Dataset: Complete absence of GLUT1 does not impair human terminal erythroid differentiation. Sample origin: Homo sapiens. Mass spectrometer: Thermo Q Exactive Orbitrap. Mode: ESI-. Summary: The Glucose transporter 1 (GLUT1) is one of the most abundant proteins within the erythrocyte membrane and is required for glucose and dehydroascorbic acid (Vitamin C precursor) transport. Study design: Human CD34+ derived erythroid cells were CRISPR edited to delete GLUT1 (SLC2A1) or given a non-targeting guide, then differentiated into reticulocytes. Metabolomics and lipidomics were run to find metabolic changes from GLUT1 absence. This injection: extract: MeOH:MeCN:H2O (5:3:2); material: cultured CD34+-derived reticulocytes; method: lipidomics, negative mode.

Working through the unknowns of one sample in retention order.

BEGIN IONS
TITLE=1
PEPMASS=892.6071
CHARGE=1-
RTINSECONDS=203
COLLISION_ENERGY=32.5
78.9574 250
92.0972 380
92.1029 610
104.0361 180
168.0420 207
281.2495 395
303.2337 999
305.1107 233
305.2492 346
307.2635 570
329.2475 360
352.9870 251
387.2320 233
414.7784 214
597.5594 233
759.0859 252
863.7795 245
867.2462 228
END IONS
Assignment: Best ion formula, uncertain: C50H87NO10P-.

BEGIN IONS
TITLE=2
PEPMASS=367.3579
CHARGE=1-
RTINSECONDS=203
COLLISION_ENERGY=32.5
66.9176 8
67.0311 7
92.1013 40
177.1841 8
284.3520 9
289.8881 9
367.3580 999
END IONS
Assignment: Best ion formula, uncertain: C24H47O2-.

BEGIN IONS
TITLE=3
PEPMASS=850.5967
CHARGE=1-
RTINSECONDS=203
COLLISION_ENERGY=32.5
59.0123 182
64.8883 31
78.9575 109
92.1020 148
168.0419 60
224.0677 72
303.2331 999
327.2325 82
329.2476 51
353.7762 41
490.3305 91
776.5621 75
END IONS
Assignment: Tentatively the lipid PC O-38:6 (C46H82NO7P, [M+CH3COO]-).
Peak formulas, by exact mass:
  168.0419 C4H11NO4P-
  224.0677 C7H15NO5P-
  303.2331 C20H31O2-
  327.2325 C22H31O2-
  329.2476 C22H33O2-
  490.3305 C25H49NO6P-

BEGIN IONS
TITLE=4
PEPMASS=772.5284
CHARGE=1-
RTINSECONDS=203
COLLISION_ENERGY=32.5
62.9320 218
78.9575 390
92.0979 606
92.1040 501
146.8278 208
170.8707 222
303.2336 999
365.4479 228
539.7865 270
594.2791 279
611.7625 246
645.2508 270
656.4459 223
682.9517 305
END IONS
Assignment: Best ion formula, uncertain: C45H75NO7P-. This ion alone may not settle the call. Much of the strong signal is not assigned to this ion.

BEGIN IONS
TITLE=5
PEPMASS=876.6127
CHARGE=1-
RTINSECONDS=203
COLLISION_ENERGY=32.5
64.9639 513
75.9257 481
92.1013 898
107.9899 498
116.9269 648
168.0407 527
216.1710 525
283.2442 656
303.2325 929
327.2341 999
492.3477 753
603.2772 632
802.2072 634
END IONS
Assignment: Best ion formula, uncertain: C50H87NO9P-. This scan alone may not settle the call.

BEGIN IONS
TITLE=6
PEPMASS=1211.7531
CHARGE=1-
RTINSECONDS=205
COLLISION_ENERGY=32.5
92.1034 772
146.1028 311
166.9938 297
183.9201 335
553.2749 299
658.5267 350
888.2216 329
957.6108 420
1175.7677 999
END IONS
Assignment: Ion formula C73H108ClO12-; adduct and structure open. This ion alone may not settle the call. Much of the strong signal is not assigned to this ion.

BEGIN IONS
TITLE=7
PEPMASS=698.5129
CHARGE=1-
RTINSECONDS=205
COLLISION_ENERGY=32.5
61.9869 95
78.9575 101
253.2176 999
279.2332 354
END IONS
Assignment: Ion formula C39H73NO7P-; adduct and structure open.

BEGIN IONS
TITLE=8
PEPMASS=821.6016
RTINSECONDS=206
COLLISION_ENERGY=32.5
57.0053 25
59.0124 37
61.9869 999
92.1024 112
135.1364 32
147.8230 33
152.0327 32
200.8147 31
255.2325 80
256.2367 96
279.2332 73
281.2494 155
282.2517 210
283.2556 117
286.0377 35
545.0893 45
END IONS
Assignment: Best ion formula, uncertain: C43H86N2O10P-. This ion alone may not settle the call. The spectrum may be mixed.

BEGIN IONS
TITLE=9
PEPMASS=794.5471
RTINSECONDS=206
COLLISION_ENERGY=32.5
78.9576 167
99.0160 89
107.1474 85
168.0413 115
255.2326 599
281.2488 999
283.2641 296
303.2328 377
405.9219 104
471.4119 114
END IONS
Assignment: Best ion formula, uncertain: C42H82ClNO8P-. This scan alone may not settle the call.
Peak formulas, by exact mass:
  168.0413 C8H8O4-•
  255.2326 C16H31O2-
  283.2641 C18H35O2-
  303.2328 C20H31O2-

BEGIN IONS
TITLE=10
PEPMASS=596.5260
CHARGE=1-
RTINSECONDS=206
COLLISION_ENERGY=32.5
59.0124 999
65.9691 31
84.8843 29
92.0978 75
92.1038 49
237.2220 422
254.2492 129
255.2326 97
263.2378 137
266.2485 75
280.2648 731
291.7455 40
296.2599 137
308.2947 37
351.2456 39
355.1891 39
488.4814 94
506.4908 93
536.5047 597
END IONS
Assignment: Ion formula C36H70NO5-; adduct and structure open.

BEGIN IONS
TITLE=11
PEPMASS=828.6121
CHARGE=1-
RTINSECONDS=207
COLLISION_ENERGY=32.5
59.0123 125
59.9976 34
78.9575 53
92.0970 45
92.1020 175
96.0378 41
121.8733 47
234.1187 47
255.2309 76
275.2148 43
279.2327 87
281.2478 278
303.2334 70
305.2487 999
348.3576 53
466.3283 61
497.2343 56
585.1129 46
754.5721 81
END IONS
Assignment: Ion C46H87NO9P-, likely [M+CH3COO]- of C44H84NO7P; structure open. Likely class: Glycerophospholipids.
Peak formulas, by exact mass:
  279.2327 C18H31O2-
  281.2478 C18H33O2-
  305.2487 C20H33O2-
  466.3283 C23H49NO6P-
  754.5721 C43H81NO7P- (C3H6O2 lost)

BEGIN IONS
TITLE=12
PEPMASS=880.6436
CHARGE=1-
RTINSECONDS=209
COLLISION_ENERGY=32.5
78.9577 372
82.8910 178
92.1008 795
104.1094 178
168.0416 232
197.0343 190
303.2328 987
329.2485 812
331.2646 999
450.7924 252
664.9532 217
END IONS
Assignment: Tentatively the lipid PS O-44:4 (C50H92NO9P, [M-H]-).
Peak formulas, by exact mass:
  168.0416 C4H11NO4P-
  303.2328 C20H31O2-
  329.2485 C22H33O2-

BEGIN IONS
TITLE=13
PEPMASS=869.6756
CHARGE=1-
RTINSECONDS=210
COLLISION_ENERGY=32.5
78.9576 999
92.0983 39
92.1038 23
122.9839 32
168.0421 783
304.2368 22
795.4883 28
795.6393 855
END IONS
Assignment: Ion formula C49H94N2O8P-; adduct and structure open.

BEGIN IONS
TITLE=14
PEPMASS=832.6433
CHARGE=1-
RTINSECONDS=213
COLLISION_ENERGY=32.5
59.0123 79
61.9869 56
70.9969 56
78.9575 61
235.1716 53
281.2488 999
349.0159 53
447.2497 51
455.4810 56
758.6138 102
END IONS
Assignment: Tentatively the lipid PC O-36:1 (C44H88NO7P, [M+CH3COO]-).
Peak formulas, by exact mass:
  281.2488 C18H33O2-
  447.2497 C22H40O7P-
  455.4810 C30H63O2-

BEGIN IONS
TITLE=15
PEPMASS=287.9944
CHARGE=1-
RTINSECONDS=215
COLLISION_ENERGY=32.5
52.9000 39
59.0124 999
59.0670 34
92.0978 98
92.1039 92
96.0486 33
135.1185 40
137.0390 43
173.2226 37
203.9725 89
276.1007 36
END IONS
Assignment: Ranked ion formulas (unconfirmed): C8H8N3O5P2- (46% of fragment height). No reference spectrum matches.
